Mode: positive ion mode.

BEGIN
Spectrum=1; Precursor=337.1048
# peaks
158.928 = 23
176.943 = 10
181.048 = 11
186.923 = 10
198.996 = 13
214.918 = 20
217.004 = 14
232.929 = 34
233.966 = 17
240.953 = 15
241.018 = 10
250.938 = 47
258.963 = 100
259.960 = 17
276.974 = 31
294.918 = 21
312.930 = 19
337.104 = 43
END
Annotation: Tentative composition C18H18NaO5+. This ion alone may not settle the call. Some main peaks are unassigned, so the spectrum may be mixed. Observed at 0.0 min.

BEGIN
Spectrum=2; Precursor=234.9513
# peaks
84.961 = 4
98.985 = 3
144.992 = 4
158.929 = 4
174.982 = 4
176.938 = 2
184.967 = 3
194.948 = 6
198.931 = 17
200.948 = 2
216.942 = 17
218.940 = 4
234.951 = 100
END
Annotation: Likely inorganic or metal-containing ion. Estimated probability 0.80. Observed at 0.1 min.

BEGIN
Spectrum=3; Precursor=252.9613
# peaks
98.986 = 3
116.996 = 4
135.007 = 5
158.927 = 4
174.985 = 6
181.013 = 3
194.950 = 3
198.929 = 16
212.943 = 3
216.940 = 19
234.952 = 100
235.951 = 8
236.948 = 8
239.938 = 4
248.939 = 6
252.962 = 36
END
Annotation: Likely inorganic or metal-containing ion. Estimated probability 0.80. Observed at 0.1 min.

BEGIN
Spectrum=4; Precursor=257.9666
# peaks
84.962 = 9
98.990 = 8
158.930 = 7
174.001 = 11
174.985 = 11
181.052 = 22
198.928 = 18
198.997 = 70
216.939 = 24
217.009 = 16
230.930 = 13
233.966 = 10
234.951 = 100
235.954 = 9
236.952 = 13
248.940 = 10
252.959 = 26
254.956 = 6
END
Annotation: Likely inorganic or metal-containing ion. Estimated probability 0.80. Observed at 0.1 min.

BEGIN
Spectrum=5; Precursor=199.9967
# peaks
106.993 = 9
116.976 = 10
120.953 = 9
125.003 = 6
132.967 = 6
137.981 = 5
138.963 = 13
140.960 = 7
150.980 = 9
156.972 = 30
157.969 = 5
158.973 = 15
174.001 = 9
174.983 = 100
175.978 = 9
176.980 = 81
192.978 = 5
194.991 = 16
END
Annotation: Likely inorganic or metal-containing ion. Estimated probability 0.80. Observed at 0.1 min.

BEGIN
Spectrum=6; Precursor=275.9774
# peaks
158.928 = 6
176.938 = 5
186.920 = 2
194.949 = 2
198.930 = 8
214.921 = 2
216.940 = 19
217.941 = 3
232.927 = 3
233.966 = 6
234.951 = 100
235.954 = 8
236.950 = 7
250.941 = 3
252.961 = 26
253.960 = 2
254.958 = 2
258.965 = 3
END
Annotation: Likely inorganic or metal-containing ion. Estimated probability 0.80. Observed at 0.2 min.

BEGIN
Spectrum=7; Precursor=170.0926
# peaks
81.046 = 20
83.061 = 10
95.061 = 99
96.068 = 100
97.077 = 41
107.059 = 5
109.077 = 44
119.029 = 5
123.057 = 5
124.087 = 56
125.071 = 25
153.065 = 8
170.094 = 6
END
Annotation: [M+H]+ of C7H11N3O2, probably 3-methylhistidine, Cn1cncc1CC(N)C(=O)O. Estimated probability 0.75. Observed at 0.3 min.
Fragment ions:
  83.061 C4H7N2+ (piece *c1cncn1C)
  95.061 C5H7N2+ (piece *Cc1cncn1C)
  97.077 C5H9N2+ (piece *Cc1cncn1C)
  109.077 C6H9N2+
  124.087 C6H10N3+
  125.071 C6H9N2O+
  170.094 precursor
Ranked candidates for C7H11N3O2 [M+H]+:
  3-methylhistidine, Cn1cncc1CC(N)C(=O)O (75%)
  1-Methyl-L-histidine, Cn1cnc(CC(N)C(=O)O)c1 (5%)
  not listed (20%)

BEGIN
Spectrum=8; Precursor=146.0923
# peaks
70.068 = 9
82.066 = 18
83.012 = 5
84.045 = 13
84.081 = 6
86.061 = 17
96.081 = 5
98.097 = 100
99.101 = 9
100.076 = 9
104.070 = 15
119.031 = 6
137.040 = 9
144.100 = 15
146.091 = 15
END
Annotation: Likely formula C5H11N3O2 ([M+H]+, ion C5H12N3O2+). Some main peaks are unassigned, so the spectrum may be mixed. Observed at 0.3 min.

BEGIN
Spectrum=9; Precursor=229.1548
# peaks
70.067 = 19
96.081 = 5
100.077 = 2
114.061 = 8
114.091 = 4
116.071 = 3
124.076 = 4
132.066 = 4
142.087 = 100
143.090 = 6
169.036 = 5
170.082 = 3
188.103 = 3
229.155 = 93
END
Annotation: Tentatively Tmap, CC(C(=O)N1CCCC1C(=O)[O-])[N+](C)(C)C (C11H21N2O3, [M]+). Estimated probability 0.65. Observed at 0.3 min.
Fragment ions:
  96.081 C6H10N+
  114.091 C6H12NO+
  124.076 C7H10NO+
  132.066 C5H10NO3+
  142.087 C7H12NO2+
  229.155 precursor
Ranked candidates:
  Tmap, CC(C(=O)N1CCCC1C(=O)[O-])[N+](C)(C)C as [M]+ (65%)
  C[N+](C)(C)CCC(=O)N1CCCC1C(=O)O as [M]+ (in silico) (3%)
  not listed (32%)

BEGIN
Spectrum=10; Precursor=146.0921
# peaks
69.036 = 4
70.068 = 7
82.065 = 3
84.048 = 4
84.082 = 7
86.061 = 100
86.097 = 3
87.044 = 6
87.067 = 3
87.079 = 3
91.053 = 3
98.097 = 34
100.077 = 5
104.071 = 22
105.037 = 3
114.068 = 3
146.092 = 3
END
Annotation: Tentative composition C5H12N3O2+. A better scan would help confirm this. Observed at 0.4 min.

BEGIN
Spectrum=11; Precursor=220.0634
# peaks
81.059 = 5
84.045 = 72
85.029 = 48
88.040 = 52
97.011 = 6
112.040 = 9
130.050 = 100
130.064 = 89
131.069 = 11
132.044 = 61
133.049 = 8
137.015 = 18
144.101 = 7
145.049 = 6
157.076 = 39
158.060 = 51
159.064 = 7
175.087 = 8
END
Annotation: Likely formula C8H13NO4S ([M+H]+, ion C8H14NO4S+). Likely class: Carboxylic acids and derivatives. A better scan would help confirm this. Estimated probability 0.91. Observed at 0.4 min.
Fragment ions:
  84.045 C4H6NO+
  85.029 C4H5O2+
  88.040 C3H6NO2+
  97.011 C5H5S+
  112.040 C5H6NO2+
  130.050 C5H8NO3+
  132.044 C8H6NO+
  144.101 C7H14NO2+
  145.049 C6H9O4+

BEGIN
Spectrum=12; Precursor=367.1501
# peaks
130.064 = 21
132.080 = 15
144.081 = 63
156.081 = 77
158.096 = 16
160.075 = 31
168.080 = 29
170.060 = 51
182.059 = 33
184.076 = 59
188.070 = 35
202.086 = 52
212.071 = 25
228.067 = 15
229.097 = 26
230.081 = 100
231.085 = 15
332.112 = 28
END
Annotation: The ion at 184.076 would be the monomer if this is a proton-bound dimer. Small ions: 156.081 C11H10N+, 144.081 C10H10N+. Observed at 0.5 min.

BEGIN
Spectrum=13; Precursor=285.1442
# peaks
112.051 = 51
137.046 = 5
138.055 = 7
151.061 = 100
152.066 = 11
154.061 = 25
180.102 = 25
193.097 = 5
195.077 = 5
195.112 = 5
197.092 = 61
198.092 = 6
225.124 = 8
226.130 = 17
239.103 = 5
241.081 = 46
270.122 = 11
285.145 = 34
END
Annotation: [M+H]+ of C13H20N2O5, probably Palythene, CC=CNC1=C(OC)C(=NCC(=O)O)CC(O)(CO)C1. Estimated probability 0.77. Observed at 0.5 min.
Fragment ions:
  138.055 C7H8NO2+
  151.061 C5H11O5+
  180.102 C10H14NO2+
  193.097 C10H13N2O2+
  195.077 C9H11N2O3+
  197.092 C9H13N2O3+
  225.124 C11H17N2O3+ (piece *N=C1CC(O)(CO)CC(NC=CC)=C1OC)
  239.103 C11H15N2O4+
  241.081 C10H13N2O5+
  270.122 C12H18N2O5+•
  285.145 precursor
Ranked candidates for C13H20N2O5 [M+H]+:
  Palythene, CC=CNC1=C(OC)C(=NCC(=O)O)CC(O)(CO)C1 (77%)
  not listed (23%)

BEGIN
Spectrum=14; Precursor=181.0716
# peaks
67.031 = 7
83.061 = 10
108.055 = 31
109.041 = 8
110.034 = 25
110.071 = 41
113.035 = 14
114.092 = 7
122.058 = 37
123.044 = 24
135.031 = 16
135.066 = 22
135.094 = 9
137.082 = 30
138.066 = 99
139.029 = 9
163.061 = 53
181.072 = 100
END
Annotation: [M+H]+ of C7H8N4O2, probably Theobromine, Cn1cnc2c1c(=O)[nH]c(=O)n2C. Likely class: Imidazopyrimidines. Estimated probability 0.86. Observed at 0.5 min.
Fragment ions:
  83.061 C4H7N2+
  108.055 C5H6N3+
  109.041 C5H5N2O+
  110.034 C4H4N3O+
  110.071 C5H8N3+
  113.035 C4H5N2O2+
  122.058 C5H6N4+•
  135.031 C5H3N4O+
  135.066 C6H7N4+
  137.082 C6H9N4+
  138.066 C6H8N3O+
  163.061 C7H7N4O+
  181.072 precursor
Ranked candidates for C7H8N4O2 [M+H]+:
  Theobromine, Cn1cnc2c1c(=O)[nH]c(=O)n2C (86%)
  not listed (14%)

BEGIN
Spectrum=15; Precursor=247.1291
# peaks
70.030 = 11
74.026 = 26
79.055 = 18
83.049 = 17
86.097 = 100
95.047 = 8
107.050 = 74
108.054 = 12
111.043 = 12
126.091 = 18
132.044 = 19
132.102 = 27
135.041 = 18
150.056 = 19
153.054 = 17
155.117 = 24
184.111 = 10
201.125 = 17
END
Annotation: Likely formula C10H18N2O5 ([M+H]+, ion C10H19N2O5+). Likely class: Carboxylic acids and derivatives. Estimated probability 0.78. Observed at 0.6 min.
Fragment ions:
  79.055 C6H7+
  83.049 C5H7O+
  86.097 C5H12N+
  107.050 C7H7O+
  126.091 C7H12NO+
  132.044 C8H6NO+
  132.102 C6H14NO2+
  150.056 C8H8NO2+
  153.054 C8H9O3+
  155.117 C8H15N2O+
Ranked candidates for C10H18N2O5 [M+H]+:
  Asp-Ile, CCC(C)C(NC(=O)C(N)CC(=O)O)C(=O)O (14%)
  beta-Aspartylleucine, CC(C)CC(NC(=O)CC(N)C(=O)O)C(=O)O (6%)
  Leu-Asp, CC(C)CC(N)C(=O)NC(CC(=O)O)C(=O)O (6%)
  beta-Asp-Ile, CCC(C)C(NC(=O)CC(N)C(=O)O)C(=O)O (4%)
  aspartylleucine, CC(C)CC(NC(=O)C(N)CC(=O)O)C(=O)O (3%)
  not listed (67%)

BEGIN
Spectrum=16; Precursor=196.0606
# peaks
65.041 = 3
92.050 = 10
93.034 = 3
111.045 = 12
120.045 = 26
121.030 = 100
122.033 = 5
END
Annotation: Composition C9H10NO4+; not identified further. A better scan would help confirm this. Observed at 0.7 min.

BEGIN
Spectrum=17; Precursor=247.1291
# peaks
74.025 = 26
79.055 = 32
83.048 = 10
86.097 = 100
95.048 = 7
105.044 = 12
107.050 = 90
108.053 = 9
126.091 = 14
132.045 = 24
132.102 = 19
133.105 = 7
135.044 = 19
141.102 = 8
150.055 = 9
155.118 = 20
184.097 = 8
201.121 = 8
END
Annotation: Likely formula C10H18N2O5 ([M+H]+, ion C10H19N2O5+). Estimated probability 0.80. Observed at 0.7 min.
Fragment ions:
  79.055 C6H7+
  86.097 C5H12N+
  105.044 C6H5N2+
  107.050 C7H7O+
  126.091 C7H12NO+
  132.045 C8H6NO+
  132.102 C6H14NO2+
  135.044 C8H7O2+
  141.102 C7H13N2O+
  150.055 C8H8NO2+
  155.118 C8H15N2O+
  184.097 C9H14NO3+

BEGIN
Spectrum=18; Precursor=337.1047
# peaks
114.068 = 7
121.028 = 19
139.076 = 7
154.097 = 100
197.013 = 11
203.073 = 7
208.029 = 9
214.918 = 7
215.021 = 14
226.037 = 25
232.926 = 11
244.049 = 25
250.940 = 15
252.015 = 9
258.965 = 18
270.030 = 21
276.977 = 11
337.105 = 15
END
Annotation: Tentative composition C18H18NaO5+. This ion alone may not settle the call. Observed at 0.7 min.

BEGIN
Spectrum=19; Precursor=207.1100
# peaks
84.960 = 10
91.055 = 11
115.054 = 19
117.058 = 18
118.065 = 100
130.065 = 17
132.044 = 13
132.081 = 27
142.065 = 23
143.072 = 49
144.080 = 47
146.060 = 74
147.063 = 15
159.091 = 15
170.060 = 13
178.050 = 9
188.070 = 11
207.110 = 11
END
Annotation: Composition C9H16N2NaO2+; not identified further. This ion alone may not settle the call. Some main peaks are unassigned, so the spectrum may be mixed. Observed at 0.7 min.

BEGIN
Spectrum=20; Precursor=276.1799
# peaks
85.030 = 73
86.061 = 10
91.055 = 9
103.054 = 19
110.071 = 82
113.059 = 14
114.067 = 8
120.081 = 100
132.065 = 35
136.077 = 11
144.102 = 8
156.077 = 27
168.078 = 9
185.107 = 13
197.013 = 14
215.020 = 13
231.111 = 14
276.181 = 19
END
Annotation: A weak lead: CAR 6:0;O, C13H25NO5, [M+H]+. A better scan would help confirm this. Estimated probability 0.61. Observed at 0.8 min.
Fragment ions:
  85.030 C4H5O2+
  86.061 C4H8NO+
  91.055 C7H7+
  103.054 C8H7+
  113.059 C6H9O2+
  120.081 C8H10N+
  132.065 C5H10NO3+
  136.077 C8H10NO+
  144.102 C7H14NO2+
  276.181 precursor

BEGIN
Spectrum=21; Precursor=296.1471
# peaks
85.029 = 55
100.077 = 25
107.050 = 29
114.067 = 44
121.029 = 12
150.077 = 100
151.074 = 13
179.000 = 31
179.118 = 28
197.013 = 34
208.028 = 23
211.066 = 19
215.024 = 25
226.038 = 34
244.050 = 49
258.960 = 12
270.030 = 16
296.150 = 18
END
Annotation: Likely formula C15H21NO5 ([M+H]+, ion C15H22NO5+). Some main peaks are unassigned, so the spectrum may be mixed. Observed at 0.8 min.

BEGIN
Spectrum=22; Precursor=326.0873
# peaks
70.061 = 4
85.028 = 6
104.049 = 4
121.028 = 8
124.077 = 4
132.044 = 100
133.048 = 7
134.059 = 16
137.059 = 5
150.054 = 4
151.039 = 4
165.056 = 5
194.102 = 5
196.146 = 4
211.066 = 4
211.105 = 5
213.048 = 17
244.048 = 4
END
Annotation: Likely formula C14H15NO8 ([M+H]+, ion C14H16NO8+). A better scan would help confirm this. Estimated probability 0.84. Observed at 0.8 min.
Fragment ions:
  85.028 C4H5O2+
  104.049 C7H6N+
  124.077 C7H10NO+
  132.044 C8H6NO+
  134.059 C8H8NO+
  137.059 C8H9O2+
  151.039 C8H7O3+
  165.056 C9H9O3+
Ranked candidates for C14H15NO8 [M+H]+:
  O=C1Nc2ccccc2C1OC1OC(C(=O)O)C(O)C(O)C1O (in silico) (11%)
  Dihyroxy-1H-indole glucuronide I, O=C(O)C1OC(Oc2cc3[nH]ccc3cc2O)C(O)C(O)C1O (6%)
  N#CC(OC(=O)C1OC(O)C(O)C(O)C1O)c1ccc(O)cc1 (4%)
  not listed (79%)

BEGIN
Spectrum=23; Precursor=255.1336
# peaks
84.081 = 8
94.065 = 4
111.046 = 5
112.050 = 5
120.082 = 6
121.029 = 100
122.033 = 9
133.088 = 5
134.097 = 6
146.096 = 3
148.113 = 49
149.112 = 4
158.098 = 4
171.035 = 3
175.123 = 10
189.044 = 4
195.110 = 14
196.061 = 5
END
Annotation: Tentative composition C12H19N2O4+. Estimated probability 0.78. Observed at 0.8 min.
Fragment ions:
  84.081 C5H10N+
  94.065 C6H8N+
  121.029 C7H5O2+
  134.097 C9H12N+
  148.113 C10H14N+
  158.098 C11H12N+
  175.123 C11H15N2+
  196.061 C9H10NO4+

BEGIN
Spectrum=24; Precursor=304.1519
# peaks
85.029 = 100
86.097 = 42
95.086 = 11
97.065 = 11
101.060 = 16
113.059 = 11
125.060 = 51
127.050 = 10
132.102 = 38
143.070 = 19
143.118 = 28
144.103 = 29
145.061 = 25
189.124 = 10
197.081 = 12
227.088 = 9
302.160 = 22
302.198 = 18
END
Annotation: Likely formula C12H21N3O6 ([M+H]+, ion C12H22N3O6+). Estimated probability 0.73. Observed at 0.8 min.
Fragment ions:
  85.029 C4H5O2+
  86.097 C5H12N+
  95.086 C7H11+
  97.065 C6H9O+
  101.060 C5H9O2+
  113.059 C6H9O2+
  125.060 C7H9O2+
  127.050 C5H7N2O2+
  132.102 C6H14NO2+
  143.070 C7H11O3+
  143.118 C7H15N2O+
  144.103 C7H14NO2+
  145.061 C5H9N2O3+
  189.124 C8H17N2O3+
  197.081 C10H13O4+

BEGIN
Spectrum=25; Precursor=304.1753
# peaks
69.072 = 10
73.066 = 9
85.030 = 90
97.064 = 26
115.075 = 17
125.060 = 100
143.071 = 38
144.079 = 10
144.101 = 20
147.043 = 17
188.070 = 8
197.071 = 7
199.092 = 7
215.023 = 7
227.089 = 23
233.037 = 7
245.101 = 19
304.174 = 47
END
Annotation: A weak lead: CAR 7:1;O2, C14H25NO6, [M+H]+. A better scan would help confirm this. Estimated probability 0.61. Observed at 1.3 min.
Fragment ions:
  97.064 C6H9O+
  115.075 C6H11O2+
  125.060 C7H9O2+
  143.071 C7H11O3+
  144.101 C7H14NO2+
  304.174 precursor

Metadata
Source: Homo sapiens
MS platform: impact
Clinical group: type 1 diabetes
Method: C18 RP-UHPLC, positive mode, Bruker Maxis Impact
Material: Urine
Study: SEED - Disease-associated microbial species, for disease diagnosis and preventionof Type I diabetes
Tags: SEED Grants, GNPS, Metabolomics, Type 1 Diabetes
